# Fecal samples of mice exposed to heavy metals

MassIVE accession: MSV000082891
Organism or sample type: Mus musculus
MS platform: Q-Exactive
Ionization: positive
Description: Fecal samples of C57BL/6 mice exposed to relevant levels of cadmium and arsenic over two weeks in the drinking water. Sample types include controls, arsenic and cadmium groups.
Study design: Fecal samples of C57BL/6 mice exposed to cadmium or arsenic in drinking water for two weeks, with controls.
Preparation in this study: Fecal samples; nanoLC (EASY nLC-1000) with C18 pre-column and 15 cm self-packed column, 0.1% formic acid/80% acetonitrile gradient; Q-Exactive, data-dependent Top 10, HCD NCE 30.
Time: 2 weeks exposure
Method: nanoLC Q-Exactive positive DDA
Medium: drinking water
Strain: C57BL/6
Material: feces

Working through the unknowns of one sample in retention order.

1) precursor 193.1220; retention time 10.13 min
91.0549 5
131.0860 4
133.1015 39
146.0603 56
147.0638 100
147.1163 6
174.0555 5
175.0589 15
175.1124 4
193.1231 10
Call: Ion formula probably C12H17O2+. Some main peaks are unassigned, so the spectrum may be mixed.

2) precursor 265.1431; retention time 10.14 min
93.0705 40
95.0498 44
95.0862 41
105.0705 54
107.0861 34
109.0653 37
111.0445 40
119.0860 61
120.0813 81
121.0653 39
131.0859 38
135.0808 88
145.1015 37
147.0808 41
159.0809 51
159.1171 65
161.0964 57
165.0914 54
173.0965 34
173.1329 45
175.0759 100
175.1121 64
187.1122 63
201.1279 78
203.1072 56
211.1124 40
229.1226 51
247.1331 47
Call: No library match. Formula: undetermined. Losses from the precursor: H2O to 247.1331, 2 H2O to 229.1226, CH2O2 + H2O to 201.1279, C6H10O4 to 119.0860. Low-mass fragments fit 173.1329 C13H17+, 159.1171 C12H15+, 145.1015 C11H13+, 131.0859 C10H11+, 120.0813 C8H10N+, 119.0860 C9H11+, 107.0861 C8H11+, 105.0705 C8H9+, 95.0862 C7H11+, 95.0498 C6H7O+, 93.0705 C7H9+. Commonly read as 120.0813 (phenylalanine immonium), though other structures fit.

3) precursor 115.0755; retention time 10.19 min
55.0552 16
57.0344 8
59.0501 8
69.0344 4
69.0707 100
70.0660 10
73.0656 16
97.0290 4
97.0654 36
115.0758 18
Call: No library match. Formula: undetermined. Losses from the precursor: H2O to 97.0654, C2H2O to 73.0656, CH2O2 to 69.0707, C2H4O2 to 55.0552. Low-mass fragments fit 73.0656 C4H9O+, 70.0660 C4H8N+, 69.0707 C5H9+, 59.0501 C3H7O+, 57.0344 C3H5O+, 55.0552 C4H7+.

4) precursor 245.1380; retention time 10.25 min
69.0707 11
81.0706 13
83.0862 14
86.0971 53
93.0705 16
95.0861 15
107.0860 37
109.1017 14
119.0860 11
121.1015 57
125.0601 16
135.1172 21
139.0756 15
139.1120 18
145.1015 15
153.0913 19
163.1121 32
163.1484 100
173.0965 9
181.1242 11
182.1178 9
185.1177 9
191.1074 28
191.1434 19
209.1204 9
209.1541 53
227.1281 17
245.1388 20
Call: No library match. Formula: undetermined. Losses from the precursor: H2O to 227.1281, 3 H2O to 191.1074, C6H10O5 to 83.0862. Low-mass fragments fit 145.1015 C11H13+, 135.1172 C10H15+, 121.1015 C9H13+, 119.0860 C9H11+, 109.1017 C8H13+, 107.0860 C8H11+, 95.0861 C7H11+, 93.0705 C7H9+, 86.0971 C5H12N+, 83.0862 C6H11+, 81.0706 C6H9+, 69.0707 C5H9+. Commonly read as 86.0971 (leucine or isoleucine immonium), though other structures fit.

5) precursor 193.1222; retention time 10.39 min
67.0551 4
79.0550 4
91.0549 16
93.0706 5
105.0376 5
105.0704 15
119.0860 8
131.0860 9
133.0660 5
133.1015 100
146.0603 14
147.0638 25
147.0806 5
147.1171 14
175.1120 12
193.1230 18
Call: [M+H-H2O]+ of C12H18O3, probably Jasmonic acid, CCC=CCC1C(=O)CCC1CC(=O)O. (p = 0.74).
Annotated peaks: 67.0551 C5H7+ loss of C7H10O2 | 79.0550 C6H7+ loss of C6H10O2 | 91.0549 C7H7+ loss of C5H10O2 | 93.0706 C7H9+ loss of C5H8O2 | 105.0704 C8H9+ loss of C4H8O2 | 119.0860 C9H11+ loss of C3H6O2 | 131.0860 C10H11+ loss of C2H6O2 | 133.0660 C9H9O+ loss of C3H8O | 133.1015 C10H13+ loss of C2H4O2 | 147.0806 C10H11O+ loss of C2H6O | 147.1171 C11H15+ loss of CH2O2 | 175.1120 C12H15O+ loss of H2O | 193.1230 precursor
Possible structures for C12H18O3 [M+H-H2O]+ (probability): Jasmonic acid, CCC=CCC1C(=O)CCC1CC(=O)O 74% | something else 26%

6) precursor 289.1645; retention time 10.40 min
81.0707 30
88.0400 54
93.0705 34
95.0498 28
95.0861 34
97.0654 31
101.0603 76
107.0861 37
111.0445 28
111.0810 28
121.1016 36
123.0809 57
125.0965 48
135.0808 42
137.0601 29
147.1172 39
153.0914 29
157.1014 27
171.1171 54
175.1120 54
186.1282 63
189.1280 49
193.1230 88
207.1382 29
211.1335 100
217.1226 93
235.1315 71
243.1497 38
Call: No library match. Formula: undetermined. Low-mass fragments fit 121.1016 C9H13+, 107.0861 C8H11+, 97.0654 C6H9O+, 95.0861 C7H11+, 95.0498 C6H7O+, 93.0705 C7H9+, 88.0400 C3H6NO2+, 81.0707 C6H9+.

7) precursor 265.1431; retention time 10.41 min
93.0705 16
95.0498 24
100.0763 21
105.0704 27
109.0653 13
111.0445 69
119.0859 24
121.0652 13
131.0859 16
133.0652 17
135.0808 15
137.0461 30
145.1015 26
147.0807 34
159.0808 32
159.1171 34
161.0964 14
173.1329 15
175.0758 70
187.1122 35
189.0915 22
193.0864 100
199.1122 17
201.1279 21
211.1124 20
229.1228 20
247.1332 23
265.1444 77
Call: Composition C15H21O4+; not identified further. This scan alone may not settle the call. (p = 0.97).
Annotated peaks: 93.0705 C7H9+ loss of C8H12O4 | 95.0498 C6H7O+ loss of C9H14O3 | 105.0704 C8H9+ loss of C7H12O4 | 109.0653 C7H9O+ loss of C8H12O3 | 111.0445 C6H7O2+ loss of C9H14O2 | 119.0859 C9H11+ loss of C6H10O4 | 121.0652 C8H9O+ loss of C7H12O3 | 131.0859 C10H11+ loss of C5H10O4 | 133.0652 C9H9O+ loss of C6H12O3 | 135.0808 C9H11O+ loss of C6H10O3 | 145.1015 C11H13+ loss of C4H8O4 | 147.0807 C10H11O+ loss of C5H10O3 | 159.0808 C11H11O+ loss of C4H10O3 | 159.1171 C12H15+ loss of C3H6O4 | 161.0964 C11H13O+ loss of C4H8O3 | 173.1329 C13H17+ loss of C2H4O4 | 175.0758 C11H11O2+ loss of C4H10O2 | 187.1122 C13H15O+ loss of C2H6O3 | 189.0915 C12H13O2+ loss of C3H8O2 | 193.0864 C11H13O3+ loss of C4H8O | 199.1122 C14H15O+ loss of CH6O3 | 201.1279 C14H17O+ loss of CH2O2 + H2O | 211.1124 C15H15O+ loss of 3 H2O | 229.1228 C15H17O2+ loss of 2 H2O | 247.1332 C15H19O3+ loss of H2O | 265.1444 precursor

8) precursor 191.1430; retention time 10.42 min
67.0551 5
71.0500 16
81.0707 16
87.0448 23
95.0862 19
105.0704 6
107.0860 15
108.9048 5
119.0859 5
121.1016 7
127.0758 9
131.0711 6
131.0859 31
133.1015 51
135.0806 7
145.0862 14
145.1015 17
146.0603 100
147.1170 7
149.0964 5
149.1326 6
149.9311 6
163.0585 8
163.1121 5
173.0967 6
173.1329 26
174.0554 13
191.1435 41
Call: Composition C13H19O+; not identified further. (p = 0.97).
Annotated peaks: 67.0551 C5H7+ loss of C8H12O | 71.0500 C4H7O+ loss of C9H12 | 81.0707 C6H9+ loss of C7H10O | 95.0862 C7H11+ loss of C6H8O | 105.0704 C8H9+ loss of C5H10O | 107.0860 C8H11+ loss of C5H8O | 119.0859 C9H11+ loss of C4H8O | 121.1016 C9H13+ loss of C4H6O | 131.0859 C10H11+ loss of C3H8O | 133.1015 C10H13+ loss of C3H6O | 135.0806 C9H11O+ loss of C4H8 | 145.1015 C11H13+ loss of C2H6O | 147.1170 C11H15+ loss of C2H4O | 149.0964 C10H13O+ loss of C3H6 | 149.1326 C11H17+ loss of C2H2O | 163.1121 C11H15O+ loss of C2H4 | 173.1329 C13H17+ loss of H2O | 191.1435 precursor

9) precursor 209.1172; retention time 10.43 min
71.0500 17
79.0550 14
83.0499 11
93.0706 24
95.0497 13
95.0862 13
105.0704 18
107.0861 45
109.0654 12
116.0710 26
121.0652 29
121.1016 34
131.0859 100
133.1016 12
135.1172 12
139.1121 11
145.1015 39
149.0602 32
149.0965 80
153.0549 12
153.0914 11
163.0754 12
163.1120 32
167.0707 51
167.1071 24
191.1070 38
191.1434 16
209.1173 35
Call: [M+H-H2O]+ of C12H18O4; a weak lead is 12-hydroxyjasmonic acid, O=C(O)CC1CCC(=O)C1CC=CCCO or something close to it. (p = 0.63).
Annotated peaks: 71.0500 C4H7O+ loss of C8H10O2 | 79.0550 C6H7+ loss of C6H10O3 | 83.0499 C5H7O+ loss of C7H10O2 | 93.0706 C7H9+ loss of C5H8O3 | 95.0497 C6H7O+ loss of C6H10O2 | 95.0862 C7H11+ loss of C5H6O3 | 105.0704 C8H9+ loss of C4H8O3 | 107.0861 C8H11+ loss of C4H6O3 | 109.0654 C7H9O+ loss of C5H8O2 | 121.0652 C8H9O+ loss of C4H8O2 | 121.1016 C9H13+ loss of C3H4O3 | 131.0859 C10H11+ loss of C2H6O3 | 133.1016 C10H13+ loss of C2H4O3 | 135.1172 C10H15+ loss of C2H2O3 | 139.1121 C9H15O+ loss of C3H2O2 | 145.1015 C11H13+ loss of CH2O2 + H2O | 149.0602 C9H9O2+ loss of C3H8O | 149.0965 C10H13O+ loss of C2H4O2 | 153.0549 C8H9O3+ loss of C4H8 | 153.0914 C9H13O2+ loss of C3H4O | 163.0754 C10H11O2+ loss of C2H6O | 163.1120 C11H15O+ loss of CH2O2 | 167.0707 C9H11O3+ loss of C3H6 | 167.1071 C10H15O2+ loss of C2H2O | 191.1070 C12H15O2+ loss of H2O | 209.1173 precursor
Possible structures for C12H18O4 [M+H-H2O]+ (probability): 12-hydroxyjasmonic acid, O=C(O)CC1CCC(=O)C1CC=CCCO 22% | 4'-hydroxyjasmonic acid, CC(O)C=CCC1C(=O)CCC1CC(=O)O 6% | something else 72%

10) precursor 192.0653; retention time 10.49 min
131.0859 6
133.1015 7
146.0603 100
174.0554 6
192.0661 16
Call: Likely formula C10H9NO3 ([M+H]+, ion C10H10NO3+). This scan alone may not settle the call. (p = 0.91).
Annotated peaks: 146.0603 C9H8NO+ loss of CH2O2 | 174.0554 C10H8NO2+ loss of H2O | 192.0661 precursor
Possible structures for C10H9NO3 [M+H]+ (probability): 5-hydroxyindole-3-acetic acid, O=C(O)Cc1c[nH]c2ccc(O)cc12 39% | (2-oxo-2,3-dihydro-1H-indol-3-yl)acetic acid, O=C(O)CC1C(O)=Nc2ccccc21 11% | something else 50%

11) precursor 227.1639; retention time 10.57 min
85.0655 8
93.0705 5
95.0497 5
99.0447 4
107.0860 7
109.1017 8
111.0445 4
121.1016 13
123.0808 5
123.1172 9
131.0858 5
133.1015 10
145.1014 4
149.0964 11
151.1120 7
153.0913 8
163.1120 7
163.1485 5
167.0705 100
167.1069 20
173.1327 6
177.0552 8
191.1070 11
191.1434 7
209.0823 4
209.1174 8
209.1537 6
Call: Likely formula C13H22O3 ([M+H]+, ion C13H23O3+). Some main peaks are unassigned, so the spectrum may be mixed.

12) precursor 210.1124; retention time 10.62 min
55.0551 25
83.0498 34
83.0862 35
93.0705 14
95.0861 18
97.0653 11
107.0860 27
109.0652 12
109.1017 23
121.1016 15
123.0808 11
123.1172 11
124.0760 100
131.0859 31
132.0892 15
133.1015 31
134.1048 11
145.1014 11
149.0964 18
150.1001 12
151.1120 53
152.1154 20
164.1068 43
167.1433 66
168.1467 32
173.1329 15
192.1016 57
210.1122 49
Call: Likely formula C11H15NO3 ([M+H]+, ion C11H16NO3+). This scan alone may not settle the call. (p = 0.71).
Annotated peaks: 55.0551 C4H7+ loss of C7H9NO3 | 83.0498 C5H7O+ loss of C6H9NO2 | 83.0862 C6H11+ loss of C5H5NO3 | 93.0705 C7H9+ loss of C4H7NO3 | 95.0861 C7H11+ loss of C4H5NO3 | 97.0653 C6H9O+ loss of C5H7NO2 | 107.0860 C8H11+ loss of C3H5NO3 | 109.0652 C7H9O+ loss of C4H7NO2 | 109.1017 C8H13+ loss of C3H3NO3 | 121.1016 C9H13+ loss of C2H3NO3 | 123.0808 C8H11O+ loss of C3H5NO2 | 123.1172 C9H15+ loss of C2HNO3 | 124.0760 C7H10NO+ loss of C4H6O2 | 131.0859 C10H11+ loss of CH5NO3 | 133.1015 C10H13+ loss of CH3NO3 | 149.0964 C10H13O+ loss of CH3NO2 | 151.1120 C10H15O+ loss of CHNO2 | 164.1068 C10H14NO+ loss of CH2O2 | 192.1016 C11H14NO2+ loss of H2O | 210.1122 precursor

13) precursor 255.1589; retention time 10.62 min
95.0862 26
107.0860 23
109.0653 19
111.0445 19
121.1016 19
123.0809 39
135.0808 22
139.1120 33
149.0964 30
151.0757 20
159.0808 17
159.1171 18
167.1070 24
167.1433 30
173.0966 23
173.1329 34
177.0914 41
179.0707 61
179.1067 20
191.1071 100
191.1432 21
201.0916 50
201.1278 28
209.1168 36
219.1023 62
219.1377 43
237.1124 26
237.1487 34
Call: Likely formula C14H22O4 ([M+H]+, ion C14H23O4+). This scan alone may not settle the call. (p = 0.80).
Annotated peaks: 95.0862 C7H11+ loss of C7H12O4 | 107.0860 C8H11+ loss of C6H12O4 | 109.0653 C7H9O+ loss of C7H14O3 | 111.0445 C6H7O2+ loss of C8H16O2 | 121.1016 C9H13+ loss of C5H10O4 | 123.0809 C8H11O+ loss of C6H12O3 | 135.0808 C9H11O+ loss of C5H12O3 | 139.1120 C9H15O+ loss of C5H8O3 | 149.0964 C10H13O+ loss of C4H10O3 | 151.0757 C9H11O2+ loss of C5H12O2 | 159.0808 C11H11O+ loss of C3H12O3 | 159.1171 C12H15+ loss of C2H8O4 | 167.1070 C10H15O2+ loss of C4H8O2 | 167.1433 C11H19O+ loss of C3H4O3 | 173.0966 C12H13O+ loss of C2H10O3 | 173.1329 C13H17+ loss of CH6O4 | 177.0914 C11H13O2+ loss of C3H10O2 | 179.1067 C11H15O2+ loss of C3H8O2 | 191.1071 C12H15O2+ loss of C2H8O2 | 191.1432 C13H19O+ loss of CH2O2 + H2O | 201.1278 C14H17O+ loss of 3 H2O | 219.1377 C14H19O2+ loss of 2 H2O | 237.1487 C14H21O3+ loss of H2O

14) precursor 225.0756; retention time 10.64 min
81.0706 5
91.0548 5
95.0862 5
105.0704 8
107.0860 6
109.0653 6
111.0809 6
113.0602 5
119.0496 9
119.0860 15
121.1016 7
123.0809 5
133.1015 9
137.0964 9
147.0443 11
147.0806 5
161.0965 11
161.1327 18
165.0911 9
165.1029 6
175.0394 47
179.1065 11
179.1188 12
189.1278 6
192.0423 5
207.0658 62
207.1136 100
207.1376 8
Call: Composition C11H13O5+; not identified further.

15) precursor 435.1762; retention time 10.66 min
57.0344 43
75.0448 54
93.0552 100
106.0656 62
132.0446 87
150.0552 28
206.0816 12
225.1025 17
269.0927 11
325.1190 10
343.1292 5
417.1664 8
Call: Likely formula C21H26N2O8 ([M+H]+, ion C21H27N2O8+). Class: Benzene and substituted derivatives. (p = 0.85).
Annotated peaks: 57.0344 C3H5O+ | 75.0448 C3H7O2+ | 93.0552 C3H9O3+ | 106.0656 C7H8N+ | 132.0446 C8H6NO+ | 150.0552 C8H8NO2+ | 206.0816 C11H12NO3+ | 225.1025 C14H13N2O+ | 269.0927 C15H13N2O3+ loss of C6H14O5 | 325.1190 C18H17N2O4+ loss of C3H10O4 | 343.1292 C18H19N2O5+ loss of C3H8O3 | 417.1664 C21H25N2O7+ loss of H2O
Possible structures for C21H26N2O8 [M+H]+ (probability): O=C(Nc1ccc(Cc2ccc(NC(=O)OCC(O)CO)cc2)cc1)OCC(O)CO (in silico) 20% | O=C(Nc1ccc(Cc2ccc(NC(=O)OC(CO)CO)cc2)cc1)OC(CO)CO 3% | something else 77%

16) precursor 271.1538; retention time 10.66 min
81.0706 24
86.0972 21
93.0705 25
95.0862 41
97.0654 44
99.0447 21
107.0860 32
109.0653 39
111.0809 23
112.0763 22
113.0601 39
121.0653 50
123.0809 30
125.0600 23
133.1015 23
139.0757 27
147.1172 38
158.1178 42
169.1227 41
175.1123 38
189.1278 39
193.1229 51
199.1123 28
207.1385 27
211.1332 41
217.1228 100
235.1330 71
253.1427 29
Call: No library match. Formula: undetermined. Losses from the precursor: 2 H2O to 235.1330, 3 H2O to 217.1228, C2H4O2 to 211.1332, CH2O2 + H2O to 207.1385. Low-mass fragments fit 147.1172 C11H15+, 133.1015 C10H13+, 107.0860 C8H11+, 97.0654 C6H9O+, 95.0862 C7H11+, 93.0705 C7H9+, 86.0972 C5H12N+, 81.0706 C6H9+. Commonly read as 86.0972 (leucine or isoleucine immonium), though other structures fit.

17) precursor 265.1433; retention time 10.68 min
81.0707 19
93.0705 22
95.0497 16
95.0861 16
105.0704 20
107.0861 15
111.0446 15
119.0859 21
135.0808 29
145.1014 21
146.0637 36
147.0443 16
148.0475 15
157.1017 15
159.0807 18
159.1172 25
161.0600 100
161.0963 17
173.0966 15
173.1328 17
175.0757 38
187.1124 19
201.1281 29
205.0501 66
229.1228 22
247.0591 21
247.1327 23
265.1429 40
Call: Likely formula C15H20O4 ([M+H]+, ion C15H21O4+). (p = 0.84).
Annotated peaks: 81.0707 C6H9+ loss of C9H12O4 | 93.0705 C7H9+ loss of C8H12O4 | 95.0497 C6H7O+ loss of C9H14O3 | 95.0861 C7H11+ loss of C8H10O4 | 105.0704 C8H9+ loss of C7H12O4 | 107.0861 C8H11+ loss of C7H10O4 | 111.0446 C6H7O2+ loss of C9H14O2 | 119.0859 C9H11+ loss of C6H10O4 | 135.0808 C9H11O+ loss of C6H10O3 | 145.1014 C11H13+ loss of C4H8O4 | 147.0443 C9H7O2+ loss of C6H14O2 | 157.1017 C12H13+ loss of C3H8O4 | 159.0807 C11H11O+ loss of C4H10O3 | 159.1172 C12H15+ loss of C3H6O4 | 161.0600 C10H9O2+ loss of C5H12O2 | 161.0963 C11H13O+ loss of C4H8O3 | 173.0966 C12H13O+ loss of C3H8O3 | 173.1328 C13H17+ loss of C2H4O4 | 175.0757 C11H11O2+ loss of C4H10O2 | 187.1124 C13H15O+ loss of C2H6O3 | 201.1281 C14H17O+ loss of CH2O2 + H2O | 229.1228 C15H17O2+ loss of 2 H2O | 247.1327 C15H19O3+ loss of H2O | 265.1429 precursor

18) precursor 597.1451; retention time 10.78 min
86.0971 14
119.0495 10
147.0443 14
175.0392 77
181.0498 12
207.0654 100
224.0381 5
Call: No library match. Candidate ion formulas, none certain: C20H30N4O15P+ (100% of fragment height). Low-mass fragments fit 86.0971 C5H12N+.

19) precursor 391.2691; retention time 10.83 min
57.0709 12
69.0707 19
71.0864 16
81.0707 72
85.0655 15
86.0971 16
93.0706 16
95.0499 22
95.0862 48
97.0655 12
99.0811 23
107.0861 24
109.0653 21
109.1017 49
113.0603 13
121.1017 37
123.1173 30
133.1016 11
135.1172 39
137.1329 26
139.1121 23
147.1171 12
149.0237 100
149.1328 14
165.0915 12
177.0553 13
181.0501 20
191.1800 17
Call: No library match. Formula: undetermined. Low-mass fragments fit 149.1328 C11H17+, 147.1171 C11H15+, 137.1329 C10H17+, 135.1172 C10H15+, 133.1016 C10H13+, 123.1173 C9H15+, 121.1017 C9H13+, 109.1017 C8H13+, 107.0861 C8H11+, 97.0655 C6H9O+, 95.0862 C7H11+, 95.0499 C6H7O+, 93.0706 C7H9+, 86.0971 C5H12N+, 85.0655 C5H9O+, 81.0707 C6H9+, 71.0864 C5H11+, 69.0707 C5H9+, 57.0709 C4H9+. Commonly read as 86.0971 (leucine or isoleucine immonium), though other structures fit.
